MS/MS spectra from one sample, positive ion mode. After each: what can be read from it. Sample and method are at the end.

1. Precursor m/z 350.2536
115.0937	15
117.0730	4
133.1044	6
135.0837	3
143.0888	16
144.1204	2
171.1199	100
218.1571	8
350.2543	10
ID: Candidate ion formulas, none certain: C21H36NOS+, score 0.34. It comes off at 8.1 min.

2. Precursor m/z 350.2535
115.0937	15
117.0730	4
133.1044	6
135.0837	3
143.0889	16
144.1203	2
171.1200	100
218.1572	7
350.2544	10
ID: Candidate ion formulas, none certain: C21H36NOS+, score 0.33. It comes off at 8.4 min.

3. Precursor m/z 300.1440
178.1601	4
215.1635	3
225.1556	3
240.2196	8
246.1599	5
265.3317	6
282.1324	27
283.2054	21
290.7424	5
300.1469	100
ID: Losses from the precursor: H2O to 282.1324. It comes off at 8.4 min.

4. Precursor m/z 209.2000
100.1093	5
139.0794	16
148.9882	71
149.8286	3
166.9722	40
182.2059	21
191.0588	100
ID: Reads as siloxane background ion. A better scan would help confirm this. Estimated probability 0.93. It comes off at 6.8 min.

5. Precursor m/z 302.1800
138.0775	7	C5H8N5+ (C11H13F lost)
145.1012	25	C11H13+ (C5H8FN5 lost)
158.0837	100	C5H9FN5+ (C11H12 lost)
302.1761	23	precursor
ID: Likely formula C16H20FN5 ([M+H]+, ion C16H21FN5+). Estimated probability 0.71. It comes off at 4.1 min.
Chance of each structure for C16H20FN5 [M+H]+: Indaziflam, Cc1ccc2c(c1)C(Nc1nc(N)nc(C(C)F)n1)C(C)C2, p=0.31; not listed, p=0.69

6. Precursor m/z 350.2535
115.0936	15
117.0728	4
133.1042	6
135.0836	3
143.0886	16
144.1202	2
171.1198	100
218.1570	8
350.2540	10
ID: Candidate ion formulas, none certain: C21H36NOS+, score 0.39. It comes off at 8.5 min.

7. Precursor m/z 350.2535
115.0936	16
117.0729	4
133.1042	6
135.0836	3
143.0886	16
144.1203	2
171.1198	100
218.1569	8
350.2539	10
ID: Candidate ion formulas, none certain: C21H36NOS+, score 0.41. It comes off at 7.7 min.

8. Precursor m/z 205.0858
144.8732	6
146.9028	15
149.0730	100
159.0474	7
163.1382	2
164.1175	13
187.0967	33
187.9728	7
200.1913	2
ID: Best ion formula, uncertain: C12H13O3+. A better scan would help confirm this. Some main peaks are unassigned, so the spectrum may be mixed. It comes off at 3.5 min.

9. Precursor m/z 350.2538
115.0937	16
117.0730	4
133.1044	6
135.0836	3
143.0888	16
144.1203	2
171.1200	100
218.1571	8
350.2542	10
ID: Candidate ion formulas, none certain: C21H36NOS+, score 0.29. It comes off at 9.1 min.

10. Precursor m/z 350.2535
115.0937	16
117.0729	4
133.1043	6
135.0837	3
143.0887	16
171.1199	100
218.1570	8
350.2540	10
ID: Candidate ion formulas, none certain: C21H36NOS+, score 0.45. It comes off at 6.3 min.

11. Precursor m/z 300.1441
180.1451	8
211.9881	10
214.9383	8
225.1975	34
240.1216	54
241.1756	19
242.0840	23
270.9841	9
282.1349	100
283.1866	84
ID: Losses from the precursor: H2O to 282.1349, C2H4O2 to 240.1216. It comes off at 7.7 min.

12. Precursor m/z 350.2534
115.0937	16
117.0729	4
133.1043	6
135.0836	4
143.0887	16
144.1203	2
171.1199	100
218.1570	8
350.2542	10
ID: Candidate ion formulas, none certain: C21H36NOS+, score 0.41. It comes off at 7.4 min.

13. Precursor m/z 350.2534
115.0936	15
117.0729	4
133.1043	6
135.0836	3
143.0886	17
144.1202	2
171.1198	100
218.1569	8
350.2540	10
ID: Candidate ion formulas, none certain: C21H36NOS+, score 0.47. It comes off at 6.4 min.

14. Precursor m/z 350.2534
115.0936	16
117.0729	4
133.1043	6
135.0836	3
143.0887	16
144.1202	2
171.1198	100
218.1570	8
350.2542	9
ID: Candidate ion formulas, none certain: C21H36NOS+, score 0.43. It comes off at 7.0 min.

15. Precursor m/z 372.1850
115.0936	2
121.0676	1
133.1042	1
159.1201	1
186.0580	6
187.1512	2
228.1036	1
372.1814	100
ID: Candidate ion formulas, none certain: C18H30NO5S+, score 0.35. It comes off at 3.5 min.

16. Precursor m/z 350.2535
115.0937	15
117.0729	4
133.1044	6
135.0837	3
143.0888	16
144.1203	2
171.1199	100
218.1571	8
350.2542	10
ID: Candidate ion formulas, none certain: C21H36NOS+, score 0.37. It comes off at 8.0 min.

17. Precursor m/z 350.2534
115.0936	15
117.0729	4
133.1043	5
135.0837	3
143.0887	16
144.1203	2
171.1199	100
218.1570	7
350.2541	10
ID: Candidate ion formulas, none certain: C21H36NOS+, score 0.43. It comes off at 9.0 min.

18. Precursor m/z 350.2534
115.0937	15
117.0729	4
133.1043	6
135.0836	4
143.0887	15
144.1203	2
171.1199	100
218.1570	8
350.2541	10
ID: Candidate ion formulas, none certain: C21H36NOS+, score 0.45. It comes off at 6.6 min.

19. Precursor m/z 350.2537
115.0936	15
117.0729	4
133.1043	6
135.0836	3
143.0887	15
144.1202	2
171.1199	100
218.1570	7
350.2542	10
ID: Candidate ion formulas, none certain: C21H36NOS+, score 0.33. It comes off at 9.3 min.

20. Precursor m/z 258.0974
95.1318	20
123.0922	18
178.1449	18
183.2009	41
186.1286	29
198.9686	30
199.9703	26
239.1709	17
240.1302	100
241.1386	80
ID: Small ions: 123.0922 C7H11N2+. It comes off at 5.7 min.

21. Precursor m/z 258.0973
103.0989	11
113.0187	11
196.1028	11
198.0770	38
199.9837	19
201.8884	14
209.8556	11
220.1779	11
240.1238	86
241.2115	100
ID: Losses from the precursor: C2H4O2 to 198.0770. Small ions: 103.0989 C3H11N4+. It comes off at 9.4 min.

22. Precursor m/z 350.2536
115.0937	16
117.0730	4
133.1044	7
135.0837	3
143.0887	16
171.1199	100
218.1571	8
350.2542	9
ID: Candidate ion formulas, none certain: C21H36NOS+, score 0.35. It comes off at 6.8 min.

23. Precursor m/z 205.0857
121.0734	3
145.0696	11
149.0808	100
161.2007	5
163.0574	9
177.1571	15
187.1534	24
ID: Best ion formula, uncertain: C12H13O3+. A better scan would help confirm this. Some main peaks are unassigned, so the spectrum may be mixed. It comes off at 4.1 min.

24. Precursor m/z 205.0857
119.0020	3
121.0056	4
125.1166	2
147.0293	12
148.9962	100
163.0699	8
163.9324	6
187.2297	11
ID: Best ion formula, uncertain: C12H13O3+. A better scan would help confirm this. Some main peaks are unassigned, so the spectrum may be mixed. It comes off at 3.6 min.

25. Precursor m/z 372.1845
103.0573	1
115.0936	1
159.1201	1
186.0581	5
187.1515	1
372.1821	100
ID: Candidate ion formulas, none certain: C18H30NO5S+, score 0.30. It comes off at 4.0 min.

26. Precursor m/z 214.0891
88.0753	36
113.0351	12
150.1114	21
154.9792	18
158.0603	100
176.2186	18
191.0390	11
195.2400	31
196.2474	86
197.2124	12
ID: Small ions: 88.0753 C4H10NO+. It comes off at 3.9 min.

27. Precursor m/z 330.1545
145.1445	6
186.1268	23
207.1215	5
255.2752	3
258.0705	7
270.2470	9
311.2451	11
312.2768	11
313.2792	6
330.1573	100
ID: Small ions: 145.1445 C6H17N4+. It comes off at 8.9 min.

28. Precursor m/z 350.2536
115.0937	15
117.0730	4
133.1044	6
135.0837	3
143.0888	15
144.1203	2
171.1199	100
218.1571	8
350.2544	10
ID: Candidate ion formulas, none certain: C21H36NOS+, score 0.34. It comes off at 8.8 min.

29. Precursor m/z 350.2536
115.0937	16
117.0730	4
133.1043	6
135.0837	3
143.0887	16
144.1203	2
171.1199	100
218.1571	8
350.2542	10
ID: Candidate ion formulas, none certain: C21H36NOS+, score 0.35. It comes off at 8.2 min.

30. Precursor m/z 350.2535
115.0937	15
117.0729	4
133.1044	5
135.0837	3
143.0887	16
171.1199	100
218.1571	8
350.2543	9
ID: Candidate ion formulas, none certain: C21H36NOS+, score 0.36. It comes off at 5.9 min.

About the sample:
Acquired on: LTQ Velos ETD
Method: LC-MS/MS lipidomics, positive mode
Run type: blank
Data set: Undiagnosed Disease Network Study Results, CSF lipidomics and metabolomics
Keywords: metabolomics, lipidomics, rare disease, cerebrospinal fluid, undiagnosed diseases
